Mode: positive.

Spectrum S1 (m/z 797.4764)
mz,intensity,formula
797.4778,100,precursor
226.1188,44,C10H16N3O3+
339.2034,22,
468.2469,20,C21H34N5O7+
325.1880,19,
197.1288,18,C10H17N2O2+
101.0712,17,C4H9N2O+
70.0651,14,C4H8N+
244.1297,12,
169.1336,12,C9H17N2O+
ID: C37H65N8O11+; most likely C37H64N8O11 as [M+H]+. No structure assigned. RT = 5.7 min

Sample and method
MS platform: impact
Run details: time: 48 h; extract: solid-phase extraction; medium: LB; run type: medium control
Dataset: Burkholderia trimethoprim LB
